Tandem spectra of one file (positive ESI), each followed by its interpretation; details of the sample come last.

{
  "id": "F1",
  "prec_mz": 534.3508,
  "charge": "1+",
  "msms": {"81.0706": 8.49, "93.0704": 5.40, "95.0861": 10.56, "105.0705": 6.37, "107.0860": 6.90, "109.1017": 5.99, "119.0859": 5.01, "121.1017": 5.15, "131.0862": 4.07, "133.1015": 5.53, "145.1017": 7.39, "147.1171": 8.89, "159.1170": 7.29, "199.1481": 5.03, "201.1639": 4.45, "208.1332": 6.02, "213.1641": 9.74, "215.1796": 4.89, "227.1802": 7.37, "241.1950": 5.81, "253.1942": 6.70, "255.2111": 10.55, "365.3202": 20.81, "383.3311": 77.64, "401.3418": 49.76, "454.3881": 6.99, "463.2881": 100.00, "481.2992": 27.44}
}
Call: By mass alone: 159.1170 C12H15+, 147.1171 C11H15+, 145.1017 C11H13+, 133.1015 C10H13+, 121.1017 C9H13+, 119.0859 C9H11+, 109.1017 C8H13+, 107.0860 C8H11+, 105.0705 C8H9+, 95.0861 C7H11+, 93.0704 C7H9+, 81.0706 C6H9+. Formula: undetermined. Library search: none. It comes off at 7.9 min.

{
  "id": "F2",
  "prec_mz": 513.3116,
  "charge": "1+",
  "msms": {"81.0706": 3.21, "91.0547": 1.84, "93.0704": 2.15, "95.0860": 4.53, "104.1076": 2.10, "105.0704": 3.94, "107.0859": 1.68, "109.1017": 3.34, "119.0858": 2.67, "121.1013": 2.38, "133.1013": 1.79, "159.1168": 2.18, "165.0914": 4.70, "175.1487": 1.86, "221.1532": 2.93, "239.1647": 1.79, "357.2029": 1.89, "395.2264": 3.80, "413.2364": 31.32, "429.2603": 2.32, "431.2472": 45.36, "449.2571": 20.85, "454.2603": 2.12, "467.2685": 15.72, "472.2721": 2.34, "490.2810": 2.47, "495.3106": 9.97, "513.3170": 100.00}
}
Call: By mass alone: 121.1013 C9H13+, 119.0858 C9H11+, 109.1017 C8H13+, 105.0704 C8H9+, 95.0860 C7H11+, 81.0706 C6H9+. Formula: undetermined. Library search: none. It comes off at 7.9 min.

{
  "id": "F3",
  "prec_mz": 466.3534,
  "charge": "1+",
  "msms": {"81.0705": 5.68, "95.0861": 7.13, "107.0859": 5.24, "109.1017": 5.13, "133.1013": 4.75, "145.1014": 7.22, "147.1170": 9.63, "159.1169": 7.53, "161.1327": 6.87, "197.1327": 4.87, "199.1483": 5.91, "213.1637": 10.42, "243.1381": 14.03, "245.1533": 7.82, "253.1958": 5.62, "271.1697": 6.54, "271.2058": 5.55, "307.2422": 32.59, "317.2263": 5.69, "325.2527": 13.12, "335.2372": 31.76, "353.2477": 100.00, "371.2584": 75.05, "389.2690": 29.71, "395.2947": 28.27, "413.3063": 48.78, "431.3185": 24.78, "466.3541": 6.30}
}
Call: Tentative composition C27H48NO5+. A better scan would help confirm this. Estimated probability 0.87. It comes off at 8.0 min.
Peak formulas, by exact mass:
466.3541 C27H48NO5+ (precursor)
431.3185 C27H43O4+
413.3063 C27H41O3+
395.2947 C27H39O2+
389.2690 C24H37O4+
371.2584 C24H35O3+
353.2477 C24H33O2+
335.2372 C24H31O+
253.1958 C19H25+
245.1533 C16H21O2+
243.1381 C16H19O2+
213.1637 C16H21+
199.1483 C15H19+
197.1327 C15H17+
161.1327 C12H17+
159.1169 C12H15+
147.1170 C11H15+
145.1014 C11H13+
133.1013 C10H13+
109.1017 C8H13+
107.0859 C8H11+
95.0861 C7H11+
81.0705 C6H9+

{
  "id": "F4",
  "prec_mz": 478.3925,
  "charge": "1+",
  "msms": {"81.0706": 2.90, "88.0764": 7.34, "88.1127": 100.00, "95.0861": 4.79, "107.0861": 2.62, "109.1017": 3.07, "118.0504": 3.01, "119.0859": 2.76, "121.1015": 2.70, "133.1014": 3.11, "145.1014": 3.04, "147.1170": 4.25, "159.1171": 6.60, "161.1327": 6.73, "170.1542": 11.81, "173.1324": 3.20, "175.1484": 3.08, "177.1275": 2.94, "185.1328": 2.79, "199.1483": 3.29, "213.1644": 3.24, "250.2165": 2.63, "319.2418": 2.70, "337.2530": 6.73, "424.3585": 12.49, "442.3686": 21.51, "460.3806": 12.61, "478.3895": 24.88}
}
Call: By mass alone: 161.1327 C12H17+, 159.1171 C12H15+, 88.1127 C5H14N+, 88.0764 C4H10NO+. Ranked ion formulas (unconfirmed): C26H56NO4S+, score 0.34. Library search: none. It comes off at 8.1 min.

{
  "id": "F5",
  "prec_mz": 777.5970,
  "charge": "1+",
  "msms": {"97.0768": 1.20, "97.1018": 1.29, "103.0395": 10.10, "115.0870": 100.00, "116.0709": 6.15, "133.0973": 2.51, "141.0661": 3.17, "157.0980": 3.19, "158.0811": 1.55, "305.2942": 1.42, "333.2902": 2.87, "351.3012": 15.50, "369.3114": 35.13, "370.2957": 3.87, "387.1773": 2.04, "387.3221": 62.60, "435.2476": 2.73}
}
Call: By mass alone: 116.0709 C5H10NO2+, 115.0870 C5H11N2O+, 103.0395 C4H7O3+. Formula: undetermined. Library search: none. It comes off at 8.1 min.

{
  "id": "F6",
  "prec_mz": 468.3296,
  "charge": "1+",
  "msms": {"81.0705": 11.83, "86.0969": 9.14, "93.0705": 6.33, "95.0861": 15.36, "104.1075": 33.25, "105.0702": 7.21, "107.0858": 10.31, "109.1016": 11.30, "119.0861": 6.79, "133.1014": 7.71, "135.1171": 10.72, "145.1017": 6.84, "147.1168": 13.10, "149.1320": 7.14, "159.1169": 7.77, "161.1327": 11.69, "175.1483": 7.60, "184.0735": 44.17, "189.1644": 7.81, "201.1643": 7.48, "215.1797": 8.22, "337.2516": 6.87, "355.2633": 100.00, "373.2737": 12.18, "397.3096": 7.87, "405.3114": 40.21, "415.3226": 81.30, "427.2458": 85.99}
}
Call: By mass alone: 161.1327 C12H17+, 159.1169 C12H15+, 149.1320 C11H17+, 147.1168 C11H15+, 145.1017 C11H13+, 135.1171 C10H15+, 133.1014 C10H13+, 119.0861 C9H11+, 109.1016 C8H13+, 107.0858 C8H11+, 105.0702 C8H9+, 104.1075 C5H14NO+, 95.0861 C7H11+, 93.0705 C7H9+, 86.0969 C5H12N+, 81.0705 C6H9+. Often a marker: 104.1075 (choline); isomers are possible. Formula: undetermined. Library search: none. It comes off at 8.5 min.

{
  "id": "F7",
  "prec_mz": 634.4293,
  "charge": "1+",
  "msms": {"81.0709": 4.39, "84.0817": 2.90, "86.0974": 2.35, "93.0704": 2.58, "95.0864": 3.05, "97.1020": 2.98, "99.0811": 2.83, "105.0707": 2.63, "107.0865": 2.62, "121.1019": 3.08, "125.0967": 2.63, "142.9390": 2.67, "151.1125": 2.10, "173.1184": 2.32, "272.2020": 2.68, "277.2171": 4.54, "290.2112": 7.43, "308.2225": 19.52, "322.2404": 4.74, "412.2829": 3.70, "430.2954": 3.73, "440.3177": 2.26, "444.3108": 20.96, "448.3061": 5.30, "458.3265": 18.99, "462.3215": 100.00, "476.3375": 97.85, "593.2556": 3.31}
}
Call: Ranked ion formulas (unconfirmed): C36H60NO8+, score 0.09. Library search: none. It comes off at 8.5 min.

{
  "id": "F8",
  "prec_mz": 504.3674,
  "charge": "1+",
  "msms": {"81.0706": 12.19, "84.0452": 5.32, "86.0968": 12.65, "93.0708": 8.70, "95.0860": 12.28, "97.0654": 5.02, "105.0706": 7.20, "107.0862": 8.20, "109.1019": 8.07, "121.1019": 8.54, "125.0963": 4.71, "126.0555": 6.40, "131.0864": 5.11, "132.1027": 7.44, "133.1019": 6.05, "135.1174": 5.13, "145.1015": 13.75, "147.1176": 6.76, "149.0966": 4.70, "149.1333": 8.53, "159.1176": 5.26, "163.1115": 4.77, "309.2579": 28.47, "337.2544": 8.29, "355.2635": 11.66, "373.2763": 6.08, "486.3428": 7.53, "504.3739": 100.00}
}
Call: Ranked ion formulas (unconfirmed): C30H50NO5+, score 0.57. Under C30H50NO5+: peaks explained: 373.2763 C24H37O3+, 355.2635 C24H35O2+, 309.2579 C23H33+, 163.1115 C11H15O+, 159.1176 C12H15+, 149.1333 C11H17+, 149.0966 C10H13O+, 147.1176 C11H15+, 145.1015 C11H13+, 135.1174 C10H15+, 133.1019 C10H13+, 132.1027 C6H14NO2+, 131.0864 C10H11+, 126.0555 C6H8NO2+, 125.0963 C8H13O+, 121.1019 C9H13+, 109.1019 C8H13+, 107.0862 C8H11+, 105.0706 C8H9+, 97.0654 C6H9O+, 95.0860 C7H11+, 93.0708 C7H9+, 86.0968 C5H12N+, 84.0452 C4H6NO+, 81.0706 C6H9+. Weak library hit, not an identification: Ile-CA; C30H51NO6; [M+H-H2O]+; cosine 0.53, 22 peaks. It comes off at 8.5 min.

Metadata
Source: Mus musculus
Acquired on: Q Exactive
Study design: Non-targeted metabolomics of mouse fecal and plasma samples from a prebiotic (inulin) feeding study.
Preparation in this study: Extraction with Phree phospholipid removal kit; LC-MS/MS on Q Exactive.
Material: feces
Treatment: inulin prebiotic
Extract: Phree phospholipid removal kit
Project: Plasma and Fecal Samples
Accession: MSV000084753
